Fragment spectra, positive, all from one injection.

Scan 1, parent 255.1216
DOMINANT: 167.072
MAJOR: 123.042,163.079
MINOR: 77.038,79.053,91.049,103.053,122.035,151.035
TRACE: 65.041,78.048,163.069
Best ion formula, uncertain: C13H19O5+. A better scan would help confirm this. Much of the strong signal is not assigned to this ion. Elutes at 17.4 min.

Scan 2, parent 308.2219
DOMINANT: 308.222 [precursor]
MAJOR: 290.211 [C18H28NO2+]
MINOR: 122.060 [C7H8NO+],136.075,192.137,262.215
TRACE: 94.064 [C6H8N+],123.071,135.068,137.085,148.073,149.084,150.087,178.120,179.129,190.124,206.153 [C13H20NO+],233.115
Best ion formula, uncertain: C18H30NO3+. This spectrum alone may not be enough to confirm it. Elutes at 17.5 min.

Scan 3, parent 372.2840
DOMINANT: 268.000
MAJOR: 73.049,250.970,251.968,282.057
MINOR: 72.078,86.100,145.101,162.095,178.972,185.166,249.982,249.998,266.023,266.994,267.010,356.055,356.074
Best ion formula, uncertain: C19H38N3O4+. Much of the strong signal is not assigned to this ion. Elutes at 17.5 min.

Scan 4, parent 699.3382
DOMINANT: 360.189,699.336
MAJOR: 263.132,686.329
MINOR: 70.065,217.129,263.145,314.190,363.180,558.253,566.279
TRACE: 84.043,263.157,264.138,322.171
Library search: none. Tentative formulas, best first: C40H51N4O3S2+ 0.23. By mass alone: 70.065 C4H8N+. Possible markers: 70.065 (proline immonium). Elutes at 17.5 min.

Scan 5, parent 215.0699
DOMINANT: 115.053,141.070 [C11H9+],144.056
MAJOR: 121.029 [C7H5O2+],169.061
MINOR: 65.041,77.039 [C6H5+],89.040 [C7H5+],91.056,107.051,116.064,128.063 [C10H8+•],131.049 [C9H7O+],131.086 [C10H11+],139.055 [C11H7+],152.063 [C12H8+•],157.064 [C11H9O+],159.080 [C11H11O+]
C13H11O3+; most likely C13H10O3 as [M+H]+. No structure assigned. Elutes at 17.5 min.

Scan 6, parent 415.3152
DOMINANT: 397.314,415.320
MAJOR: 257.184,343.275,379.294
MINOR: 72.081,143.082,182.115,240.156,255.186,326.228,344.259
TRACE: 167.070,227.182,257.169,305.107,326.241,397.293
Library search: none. No formula scored well. Losses from the precursor: 2 H2O to 379.294. By mass alone: 72.081 C4H10N+. Elutes at 17.5 min.

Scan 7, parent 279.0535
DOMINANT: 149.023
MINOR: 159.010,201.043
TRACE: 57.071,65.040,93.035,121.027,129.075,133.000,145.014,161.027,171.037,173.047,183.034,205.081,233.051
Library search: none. Tentative formulas, best first: C11H11N4O3S+ 0.75. If right, neutral C11H10N4O3S, [M+H]+. Under C11H11N4O3S+: fragments: 159.010 C6H7O3S+, 149.023 C8H5O3+. Elutes at 17.6 min.

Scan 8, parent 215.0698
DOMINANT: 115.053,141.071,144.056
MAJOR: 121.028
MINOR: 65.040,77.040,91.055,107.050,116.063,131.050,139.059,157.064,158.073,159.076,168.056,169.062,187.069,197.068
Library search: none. No formula scored well. Losses from the precursor: C2H2O3 to 141.071. By mass alone: 141.071 C11H9+, 91.055 C7H7+. Possible markers: 91.055 (benzyl or tropylium). Elutes at 17.6 min.

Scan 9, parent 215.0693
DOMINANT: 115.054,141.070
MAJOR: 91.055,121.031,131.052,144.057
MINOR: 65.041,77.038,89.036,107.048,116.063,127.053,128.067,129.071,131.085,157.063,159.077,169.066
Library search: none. No formula scored well. Losses from the precursor: C2H2O3 to 141.070. By mass alone: 141.070 C11H9+, 131.085 C10H11+, 115.054 C9H7+, 91.055 C7H7+. Possible markers: 91.055 (benzyl or tropylium). Elutes at 17.6 min.

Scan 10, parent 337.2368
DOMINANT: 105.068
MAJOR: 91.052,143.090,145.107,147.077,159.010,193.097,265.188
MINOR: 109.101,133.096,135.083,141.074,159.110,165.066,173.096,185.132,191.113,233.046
C20H33O4+; most likely C20H32O4 as [M+H]+. No structure assigned. Much of the strong signal is not assigned to this ion. Elutes at 17.6 min.

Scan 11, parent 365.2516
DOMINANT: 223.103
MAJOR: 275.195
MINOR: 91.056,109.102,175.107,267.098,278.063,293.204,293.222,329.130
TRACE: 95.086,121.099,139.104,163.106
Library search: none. No formula scored well. By mass alone: 109.102 C8H13+, 95.086 C7H11+. Elutes at 17.6 min.

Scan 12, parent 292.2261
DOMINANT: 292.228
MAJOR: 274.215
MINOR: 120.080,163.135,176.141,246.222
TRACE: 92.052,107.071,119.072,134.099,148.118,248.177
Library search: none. No formula scored well. Losses from the precursor: CH2O2 to 246.222. Elutes at 17.7 min.

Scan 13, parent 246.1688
DOMINANT: 147.115,211.134 [C12H19O3+]
MAJOR: 81.070 [C6H9+],157.098,165.127 [C11H17O+],175.111
MINOR: 67.055 [C5H7+],77.041,79.055 [C6H7+],91.055 [C7H7+],97.067,105.071 [C8H9+],119.086 [C9H11+],123.119,128.063 [C10H8+•],129.070 [C10H9+],133.102 [C10H13+],193.123 [C12H17O2+]
C12H24NO4+; most likely C12H20O4 as [M+NH4]+. No structure assigned. Elutes at 17.7 min.

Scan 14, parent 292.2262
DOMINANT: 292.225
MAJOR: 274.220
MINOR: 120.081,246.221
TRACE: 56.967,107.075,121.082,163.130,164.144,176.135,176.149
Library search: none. No formula scored well. Losses from the precursor: CH2O2 to 246.221. By mass alone: 120.081 C8H10N+. Possible markers: 120.081 (phenylalanine immonium). Elutes at 17.7 min.

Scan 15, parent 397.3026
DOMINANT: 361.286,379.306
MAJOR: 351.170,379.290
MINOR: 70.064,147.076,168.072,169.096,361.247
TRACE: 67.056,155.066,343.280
Best ion formula, uncertain: C22H41N2O4+. A better scan would help confirm this. Elutes at 17.7 min.

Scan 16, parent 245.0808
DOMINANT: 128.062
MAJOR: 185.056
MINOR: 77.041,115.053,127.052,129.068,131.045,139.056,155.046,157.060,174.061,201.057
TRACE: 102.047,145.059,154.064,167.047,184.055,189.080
C14H13O4+; most likely C14H12O4 as [M+H]+. No structure assigned. Much of the strong signal is not assigned to this ion. Elutes at 17.8 min.

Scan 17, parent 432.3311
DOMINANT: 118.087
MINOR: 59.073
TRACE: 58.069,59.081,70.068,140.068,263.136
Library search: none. Tentative formulas, best first: C23H46NO6+ 0.25. By mass alone: 118.087 C5H12NO2+. Elutes at 17.9 min.

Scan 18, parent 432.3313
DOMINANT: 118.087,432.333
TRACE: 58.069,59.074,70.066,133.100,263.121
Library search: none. Tentative formulas, best first: C23H46NO6+ 0.42. By mass alone: 118.087 C5H12NO2+. Elutes at 18.0 min.

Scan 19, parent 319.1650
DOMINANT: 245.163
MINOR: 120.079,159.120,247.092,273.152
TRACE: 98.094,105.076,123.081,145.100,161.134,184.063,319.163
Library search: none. Tentative formulas, best first: C17H23N2O4+ 0.24. Elutes at 18.1 min.

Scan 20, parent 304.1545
DOMINANT: 240.138 [C16H18NO+]
MINOR: 159.078,172.856,186.097,263.060
TRACE: 69.073,86.097,143.086 [C11H11+],175.082,187.071,198.092 [C13H12NO+],212.140
Best ion formula, uncertain: C17H22NO4+. A better scan would help confirm this. Elutes at 18.1 min.

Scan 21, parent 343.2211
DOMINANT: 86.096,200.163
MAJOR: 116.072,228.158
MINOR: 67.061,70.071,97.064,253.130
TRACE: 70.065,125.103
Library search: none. No formula scored well. By mass alone: 86.096 C5H12N+, 70.065 C4H8N+. Possible markers: 86.096 (leucine or isoleucine immonium). Elutes at 18.2 min.

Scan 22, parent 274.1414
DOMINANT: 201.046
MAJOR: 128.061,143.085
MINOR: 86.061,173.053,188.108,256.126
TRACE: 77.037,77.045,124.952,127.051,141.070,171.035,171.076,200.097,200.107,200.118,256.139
Best ion formula, uncertain: C16H20NO3+. A better scan would help confirm this. Much of the strong signal is not assigned to this ion. Elutes at 18.4 min.

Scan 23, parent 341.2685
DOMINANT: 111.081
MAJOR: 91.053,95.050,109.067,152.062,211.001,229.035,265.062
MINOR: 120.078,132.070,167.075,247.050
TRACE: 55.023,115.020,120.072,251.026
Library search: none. No formula scored well. By mass alone: 111.081 C7H11O+, 95.050 C6H7O+. Elutes at 18.4 min.

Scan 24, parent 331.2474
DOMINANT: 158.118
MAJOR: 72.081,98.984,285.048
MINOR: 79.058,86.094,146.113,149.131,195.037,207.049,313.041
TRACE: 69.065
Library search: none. No formula scored well. By mass alone: 72.081 C4H10N+. Elutes at 18.4 min.

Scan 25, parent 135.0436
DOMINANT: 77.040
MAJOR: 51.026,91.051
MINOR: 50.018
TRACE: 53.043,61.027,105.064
C8H7O2+; most likely C8H6O2 as [M+H]+. No structure assigned. Elutes at 18.5 min.

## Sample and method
Source given for the study: vinegar
Mass spectrometer: Agilent 5977B,  TripleTOF5600
Material: commercial vinegar
Title: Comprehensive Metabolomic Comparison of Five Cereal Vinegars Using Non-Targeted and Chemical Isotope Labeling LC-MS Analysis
Keywords: GC-MS, LC-MS
